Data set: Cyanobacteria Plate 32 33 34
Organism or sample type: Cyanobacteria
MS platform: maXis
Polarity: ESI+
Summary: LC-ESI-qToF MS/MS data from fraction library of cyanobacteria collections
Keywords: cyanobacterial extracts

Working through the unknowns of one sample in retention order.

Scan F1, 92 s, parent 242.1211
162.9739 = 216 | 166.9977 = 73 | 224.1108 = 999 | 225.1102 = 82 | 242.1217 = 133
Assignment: Likely formula C12H19NO2S ([M+H]+, ion C12H20NO2S+). (p = 0.83).
Peak assignments: 224.1108: C12H18NOS+ (loss of H2O); 242.1217: C12H20NO2S+ (precursor)
Chance of each structure for C12H19NO2S [M+H]+: CCc1csc(CCCCCCC(=O)O)n1 (in silico) 0.10; other 0.90

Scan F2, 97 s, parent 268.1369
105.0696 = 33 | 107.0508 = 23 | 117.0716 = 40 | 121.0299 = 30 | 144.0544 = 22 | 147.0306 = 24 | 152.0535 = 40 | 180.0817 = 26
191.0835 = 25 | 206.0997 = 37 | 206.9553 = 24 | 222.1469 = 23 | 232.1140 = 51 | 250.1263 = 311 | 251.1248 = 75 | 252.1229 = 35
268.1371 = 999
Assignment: Likely formula C14H21NO2S ([M+H]+, ion C14H22NO2S+). A better scan would help confirm this. (p = 0.78).
Peak assignments: 105.0696: C8H9+; 152.0535: C8H10NS+; 206.0997: C12H16NS+ (loss of C2H6O2); 232.1140: C14H18NS+ (loss of 2 H2O); 250.1263: C14H20NOS+ (loss of H2O); 268.1371: C14H22NO2S+ (precursor)

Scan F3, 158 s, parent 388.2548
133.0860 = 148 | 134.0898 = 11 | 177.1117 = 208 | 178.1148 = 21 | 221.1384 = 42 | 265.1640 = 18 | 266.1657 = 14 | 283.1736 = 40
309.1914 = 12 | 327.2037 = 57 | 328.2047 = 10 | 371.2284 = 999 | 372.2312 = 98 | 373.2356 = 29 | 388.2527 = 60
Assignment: Likely Octaethylene glycol, OCCOCCOCCOCCOCCOCCOCCOCCO (C16H34O9, [M+NH4]+). (p = 0.89).
Peak assignments: 133.0860: C6H13O3+ (piece *CCOCCOCCO); 177.1117: C8H17O4+ (piece *CCOCCOCCOCCO); 371.2284: C16H35O9+ (loss of NH3); 388.2527: C16H38NO9+ (precursor)
Chance of each structure for C16H34O9 [M+NH4]+: Octaethylene glycol, OCCOCCOCCOCCOCCOCCOCCOCCO 0.89; other 0.11

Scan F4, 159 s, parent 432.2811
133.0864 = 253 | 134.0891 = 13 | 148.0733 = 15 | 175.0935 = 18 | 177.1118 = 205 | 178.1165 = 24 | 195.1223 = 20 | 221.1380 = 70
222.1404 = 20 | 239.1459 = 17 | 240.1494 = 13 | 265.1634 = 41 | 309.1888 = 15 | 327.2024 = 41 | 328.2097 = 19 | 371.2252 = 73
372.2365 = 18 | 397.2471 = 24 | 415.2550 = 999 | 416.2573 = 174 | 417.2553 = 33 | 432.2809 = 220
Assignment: Likely Nonaethylene glycol, OCCOCCOCCOCCOCCOCCOCCOCCOCCO (C18H38O10, [M+NH4]+). (p = 0.85).
Peak assignments: 133.0864: C6H13O3+ (piece *CCOCCOCCO); 177.1118: C8H17O4+ (piece *CCOCCOCCOCCO); 221.1380: C10H21O5+ (piece *CCOCCOCCOCCOCCO); 327.2024: C14H31O8+ (piece *OCCOCCOCCOCCOCCOCCOCCO); 371.2252: C16H35O9+ (piece *OCCOCCOCCOCCOCCOCCOCCOCCO); 415.2550: C18H39O10+ (loss of NH3); 432.2809: C18H42NO10+ (precursor)
Chance of each structure for C18H38O10 [M+NH4]+: Nonaethylene glycol, OCCOCCOCCOCCOCCOCCOCCOCCOCCO 0.85; other 0.15

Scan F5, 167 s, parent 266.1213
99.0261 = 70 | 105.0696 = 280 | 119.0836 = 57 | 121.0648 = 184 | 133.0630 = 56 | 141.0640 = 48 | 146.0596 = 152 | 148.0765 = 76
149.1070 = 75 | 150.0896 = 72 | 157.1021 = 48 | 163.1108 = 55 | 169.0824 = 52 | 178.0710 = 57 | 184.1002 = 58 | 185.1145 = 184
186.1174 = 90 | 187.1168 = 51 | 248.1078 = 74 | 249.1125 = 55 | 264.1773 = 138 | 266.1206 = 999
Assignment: Ion formula probably C14H20NO2S+.

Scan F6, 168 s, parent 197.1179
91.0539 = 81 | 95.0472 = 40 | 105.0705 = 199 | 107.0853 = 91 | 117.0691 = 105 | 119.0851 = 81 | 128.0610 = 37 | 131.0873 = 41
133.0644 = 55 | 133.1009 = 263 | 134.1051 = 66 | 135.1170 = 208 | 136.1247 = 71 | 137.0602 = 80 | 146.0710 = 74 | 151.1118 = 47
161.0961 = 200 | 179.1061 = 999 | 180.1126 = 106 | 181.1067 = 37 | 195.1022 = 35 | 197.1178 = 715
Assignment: Likely Loliolide, CC1(C)CC(O)CC2(C)OC(=O)C=C12 (C11H16O3, [M+H]+). (p = 0.81).
Peak assignments: 91.0539: C7H7+; 105.0705: C8H9+ (loss of C3H8O3); 107.0853: C8H11+ (loss of C3H6O3); 117.0691: C9H9+ (loss of C2H8O3); 119.0851: C9H11+ (loss of C2H6O3); 133.0644: C9H9O+ (loss of C2H8O2); 133.1009: C10H13+ (loss of CH2O2 + H2O); 135.1170: C10H15+ (loss of CH2O3); 137.0602: C8H9O2+ (loss of C3H8O); 151.1118: C10H15O+ (loss of CH2O2); 161.0961: C11H13O+ (loss of 2 H2O); 179.1061: C11H15O2+ (loss of H2O); 197.1178: C11H17O3+ (precursor)
Chance of each structure for C11H16O3 [M+H]+: Loliolide, CC1(C)CC(O)CC2(C)OC(=O)C=C12 0.81; other 0.19

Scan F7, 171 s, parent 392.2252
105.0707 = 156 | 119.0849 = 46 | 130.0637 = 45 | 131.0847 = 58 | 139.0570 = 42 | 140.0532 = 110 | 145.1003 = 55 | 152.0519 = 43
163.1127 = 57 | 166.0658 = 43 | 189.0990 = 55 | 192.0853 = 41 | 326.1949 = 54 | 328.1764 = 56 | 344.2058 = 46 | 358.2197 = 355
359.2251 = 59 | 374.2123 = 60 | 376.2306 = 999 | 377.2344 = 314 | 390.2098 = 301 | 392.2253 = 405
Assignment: Ion formula probably C22H34NO3S+. A better scan would help confirm this.

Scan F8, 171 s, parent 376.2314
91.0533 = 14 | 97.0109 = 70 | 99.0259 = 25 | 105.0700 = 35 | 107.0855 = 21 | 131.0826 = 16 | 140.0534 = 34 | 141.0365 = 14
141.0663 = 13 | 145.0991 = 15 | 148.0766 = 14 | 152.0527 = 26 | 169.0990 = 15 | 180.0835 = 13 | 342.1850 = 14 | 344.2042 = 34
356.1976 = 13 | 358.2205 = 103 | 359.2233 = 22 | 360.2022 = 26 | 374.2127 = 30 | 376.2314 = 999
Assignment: Mass differences fit H2O to 358.2205, CH4O to 344.2042. Low-mass fragments fit 107.0855 C8H11+, 105.0700 C8H9+. Tentative formulas, best first: C22H34NO2S+, score 0.43. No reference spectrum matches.

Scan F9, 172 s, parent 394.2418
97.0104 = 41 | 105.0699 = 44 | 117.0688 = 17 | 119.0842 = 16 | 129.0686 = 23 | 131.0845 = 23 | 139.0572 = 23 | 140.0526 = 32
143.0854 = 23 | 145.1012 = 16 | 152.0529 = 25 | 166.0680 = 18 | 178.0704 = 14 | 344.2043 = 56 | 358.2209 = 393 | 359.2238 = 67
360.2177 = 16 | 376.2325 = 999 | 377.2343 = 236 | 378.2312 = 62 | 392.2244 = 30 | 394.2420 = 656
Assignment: Mass differences fit H2O to 376.2325, 2 H2O to 358.2209. Tentative formulas, best first: C22H36NO3S+, score 0.55. If C22H36NO3S+: fragments: 376.2325 C22H34NO2S+, 358.2209 C22H32NOS+, 344.2043 C21H30NOS+, 105.0699 C8H9+, 97.0104 C5H5S+. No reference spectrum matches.

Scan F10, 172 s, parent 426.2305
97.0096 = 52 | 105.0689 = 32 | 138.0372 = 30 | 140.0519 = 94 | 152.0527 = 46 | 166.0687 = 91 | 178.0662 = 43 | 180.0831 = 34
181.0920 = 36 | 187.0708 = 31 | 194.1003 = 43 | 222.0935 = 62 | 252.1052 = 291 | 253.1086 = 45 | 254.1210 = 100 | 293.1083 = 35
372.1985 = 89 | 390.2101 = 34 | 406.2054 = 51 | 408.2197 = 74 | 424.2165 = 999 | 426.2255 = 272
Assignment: Tentative formulas, best first: C22H36NO5S+, score 0.80. If C22H36NO5S+: peaks explained: 408.2197 C22H34NO4S+, 372.1985 C22H30NO2S+, 254.1210 C13H20NO2S+, 252.1052 C13H18NO2S+, 222.0935 C12H16NOS+, 194.1003 C11H16NS+, 166.0687 C9H12NS+, 152.0527 C8H10NS+, 140.0519 C7H10NS+, 97.0096 C5H5S+. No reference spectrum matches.

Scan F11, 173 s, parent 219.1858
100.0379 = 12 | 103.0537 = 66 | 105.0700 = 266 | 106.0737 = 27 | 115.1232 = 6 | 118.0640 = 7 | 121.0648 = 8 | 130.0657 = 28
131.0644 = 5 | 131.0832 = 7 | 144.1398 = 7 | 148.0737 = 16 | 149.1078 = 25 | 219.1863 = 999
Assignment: Likely formula C14H22N2 ([M+H]+, ion C14H23N2+). Class: Benzene and substituted derivatives. (p = 0.88).
Peak assignments: 103.0537: C8H7+; 105.0700: C8H9+; 149.1078: C9H13N2+ (loss of C5H10); 219.1863: C14H23N2+ (precursor)

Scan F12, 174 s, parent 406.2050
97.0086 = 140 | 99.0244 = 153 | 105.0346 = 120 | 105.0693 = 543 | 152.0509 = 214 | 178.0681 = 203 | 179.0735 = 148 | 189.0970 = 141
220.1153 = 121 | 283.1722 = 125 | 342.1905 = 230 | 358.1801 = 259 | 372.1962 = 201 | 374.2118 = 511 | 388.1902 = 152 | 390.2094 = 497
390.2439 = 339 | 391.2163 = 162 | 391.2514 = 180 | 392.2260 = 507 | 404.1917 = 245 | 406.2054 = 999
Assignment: Low-mass fragments fit 105.0693 C8H9+. Formula: undetermined. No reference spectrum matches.

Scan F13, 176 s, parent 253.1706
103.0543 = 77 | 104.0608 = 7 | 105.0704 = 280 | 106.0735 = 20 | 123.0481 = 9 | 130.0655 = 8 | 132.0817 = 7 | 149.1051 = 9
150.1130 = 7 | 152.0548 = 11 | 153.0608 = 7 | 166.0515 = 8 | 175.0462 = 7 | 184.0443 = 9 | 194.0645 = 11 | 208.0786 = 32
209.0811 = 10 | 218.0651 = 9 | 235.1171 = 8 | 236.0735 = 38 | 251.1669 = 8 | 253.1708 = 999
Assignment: Likely formula C17H20N2 ([M+H]+, ion C17H21N2+). A better scan would help confirm this. (p = 0.77).
Peak assignments: 103.0543: C8H7+; 105.0704: C8H9+; 253.1708: C17H21N2+ (precursor)

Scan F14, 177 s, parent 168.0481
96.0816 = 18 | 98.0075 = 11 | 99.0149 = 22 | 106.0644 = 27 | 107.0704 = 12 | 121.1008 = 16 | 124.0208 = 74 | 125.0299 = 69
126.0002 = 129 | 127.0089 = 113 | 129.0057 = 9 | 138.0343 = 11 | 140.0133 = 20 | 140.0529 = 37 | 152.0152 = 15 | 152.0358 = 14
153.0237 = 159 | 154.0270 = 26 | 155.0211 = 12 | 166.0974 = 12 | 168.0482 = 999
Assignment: Likely formula C8H9NOS ([M+H]+, ion C8H10NOS+). Class: Azoles. (p = 0.77).
Peak assignments: 96.0816: C6H10N+ (loss of C2OS); 106.0644: C7H8N+ (loss of CH2OS); 124.0208: C6H6NS+ (loss of C2H4O); 125.0299: C6H7NS+•; 126.0002: C5H4NOS+ (loss of C3H6); 127.0089: C5H5NOS+•; 140.0529: C7H10NS+ (loss of CO); 153.0237: C7H7NOS+•; 168.0482: C8H10NOS+ (precursor)
Chance of each structure for C8H9NOS [M+H]+: 2-(2-methylcyclopropyl)-1,3-thiazole-5-carbaldehyde, CC1CC1c1ncc(C=O)s1 0.11; 2-(2-methylcyclopropyl)-1,3-thiazole-4-carbaldehyde, CC1CC1c1nc(C=O)cs1 0.04; 2-(cyclopropylmethyl)-1,3-thiazole-5-carbaldehyde, O=Cc1cnc(CC2CC2)s1 0.03; other 0.82

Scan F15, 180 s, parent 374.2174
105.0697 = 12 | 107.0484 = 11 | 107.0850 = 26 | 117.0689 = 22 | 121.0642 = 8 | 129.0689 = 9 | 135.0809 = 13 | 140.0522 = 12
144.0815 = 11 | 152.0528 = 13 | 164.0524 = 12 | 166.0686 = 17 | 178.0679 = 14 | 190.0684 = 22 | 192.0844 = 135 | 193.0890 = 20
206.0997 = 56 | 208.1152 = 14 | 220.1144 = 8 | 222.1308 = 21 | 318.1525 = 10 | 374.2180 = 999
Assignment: Low-mass fragments fit 144.0815 C10H10N+, 135.0809 C9H11O+, 107.0850 C8H11+, 105.0697 C8H9+. Tentative formulas, best first: C22H32NO2S+, score 0.18. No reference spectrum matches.

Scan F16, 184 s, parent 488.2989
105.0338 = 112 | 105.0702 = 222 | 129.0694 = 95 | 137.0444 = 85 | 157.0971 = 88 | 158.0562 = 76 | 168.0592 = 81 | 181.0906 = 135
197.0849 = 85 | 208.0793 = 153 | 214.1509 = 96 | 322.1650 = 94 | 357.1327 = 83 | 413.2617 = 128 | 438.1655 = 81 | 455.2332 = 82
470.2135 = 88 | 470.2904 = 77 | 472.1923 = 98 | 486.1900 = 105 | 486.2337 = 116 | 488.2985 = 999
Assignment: The ion is C26H43NNaO6+. A better scan would help confirm this.

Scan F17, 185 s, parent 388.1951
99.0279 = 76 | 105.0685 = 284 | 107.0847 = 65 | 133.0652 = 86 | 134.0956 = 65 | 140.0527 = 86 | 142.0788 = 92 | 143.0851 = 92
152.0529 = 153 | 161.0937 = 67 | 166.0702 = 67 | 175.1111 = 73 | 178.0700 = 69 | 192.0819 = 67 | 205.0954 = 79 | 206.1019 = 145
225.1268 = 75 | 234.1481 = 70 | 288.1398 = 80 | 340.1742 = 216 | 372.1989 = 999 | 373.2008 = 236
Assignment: Low-mass fragments fit 143.0851 C11H11+. Formula: undetermined. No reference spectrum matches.

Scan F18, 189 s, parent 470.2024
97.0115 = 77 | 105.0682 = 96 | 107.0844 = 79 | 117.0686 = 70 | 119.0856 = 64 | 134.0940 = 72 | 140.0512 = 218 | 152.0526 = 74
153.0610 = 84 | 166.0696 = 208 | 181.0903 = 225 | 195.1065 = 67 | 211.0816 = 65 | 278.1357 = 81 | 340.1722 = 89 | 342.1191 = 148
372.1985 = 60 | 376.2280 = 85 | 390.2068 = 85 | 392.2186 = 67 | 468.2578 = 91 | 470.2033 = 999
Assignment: Low-mass fragments fit 119.0856 C9H11+. Formula: undetermined. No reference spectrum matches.

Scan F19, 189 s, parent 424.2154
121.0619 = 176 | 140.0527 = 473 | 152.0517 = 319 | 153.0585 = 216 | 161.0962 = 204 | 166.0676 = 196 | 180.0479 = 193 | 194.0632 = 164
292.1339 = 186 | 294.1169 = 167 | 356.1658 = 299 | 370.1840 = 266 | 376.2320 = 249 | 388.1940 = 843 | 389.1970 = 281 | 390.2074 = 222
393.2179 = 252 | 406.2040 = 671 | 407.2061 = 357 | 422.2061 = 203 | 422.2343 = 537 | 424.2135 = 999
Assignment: Mass differences fit H2O to 406.2040, 2 H2O to 388.1940, 3 H2O to 370.1840. Formula: undetermined. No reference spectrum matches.

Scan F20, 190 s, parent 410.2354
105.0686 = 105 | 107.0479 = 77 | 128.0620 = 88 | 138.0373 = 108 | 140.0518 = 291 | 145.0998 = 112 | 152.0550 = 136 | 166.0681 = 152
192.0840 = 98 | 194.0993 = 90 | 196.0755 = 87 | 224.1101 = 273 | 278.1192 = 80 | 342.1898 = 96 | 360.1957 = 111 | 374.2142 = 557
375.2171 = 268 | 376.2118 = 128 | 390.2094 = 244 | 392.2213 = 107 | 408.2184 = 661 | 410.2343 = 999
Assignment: Ion formula probably C22H36NO4S+.

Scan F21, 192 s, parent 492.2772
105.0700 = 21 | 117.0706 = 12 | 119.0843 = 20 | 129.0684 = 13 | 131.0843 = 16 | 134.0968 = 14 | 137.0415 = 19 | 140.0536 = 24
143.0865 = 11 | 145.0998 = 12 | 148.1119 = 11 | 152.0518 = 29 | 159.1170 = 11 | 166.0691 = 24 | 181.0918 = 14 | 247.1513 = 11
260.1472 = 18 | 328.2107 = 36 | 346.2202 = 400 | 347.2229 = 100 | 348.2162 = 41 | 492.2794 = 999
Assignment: Ion formula probably C27H42NO5S+. (p = 0.81).
Peak assignments: 105.0700: C8H9+; 137.0415: C8H9S+; 140.0536: C7H10NS+; 152.0518: C8H10NS+; 166.0691: C9H12NS+; 260.1472: C16H22NS+; 346.2202: C21H32NOS+; 348.2162: C20H30NO4+; 492.2794: C27H42NO5S+ (precursor)

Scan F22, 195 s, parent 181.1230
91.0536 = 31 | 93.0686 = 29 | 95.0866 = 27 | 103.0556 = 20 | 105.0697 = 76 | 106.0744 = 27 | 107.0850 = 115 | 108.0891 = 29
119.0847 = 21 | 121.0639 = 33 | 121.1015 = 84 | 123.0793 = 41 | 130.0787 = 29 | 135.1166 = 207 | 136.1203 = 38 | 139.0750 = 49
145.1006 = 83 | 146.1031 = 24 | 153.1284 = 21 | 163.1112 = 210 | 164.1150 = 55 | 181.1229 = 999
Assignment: Likely Dihydroactinidiolide, CC1(C)CCCC2(C)OC(=O)C=C12 (C11H16O2, [M+H]+). Class: Benzofurans. (p = 0.81).
Peak assignments: 91.0536: C7H7+ (loss of C4H10O2); 105.0697: C8H9+ (loss of C3H8O2); 107.0850: C8H11+ (loss of C3H6O2); 119.0847: C9H11+ (loss of C2H6O2); 121.0639: C8H9O+ (loss of C3H8O); 121.1015: C9H13+ (loss of C2H4O2); 123.0793: C8H11O+ (loss of C3H6O); 130.0787: C10H10+•; 135.1166: C10H15+ (loss of CH2O2); 139.0750: C8H11O2+ (loss of C3H6); 145.1006: C11H13+ (loss of 2 H2O); 153.1284: C10H17O+ (loss of CO); 163.1112: C11H15O+ (loss of H2O); 181.1229: C11H17O2+ (precursor)
Chance of each structure for C11H16O2 [M+H]+: Dihydroactinidiolide, CC1(C)CCCC2(C)OC(=O)C=C12 0.81; other 0.19
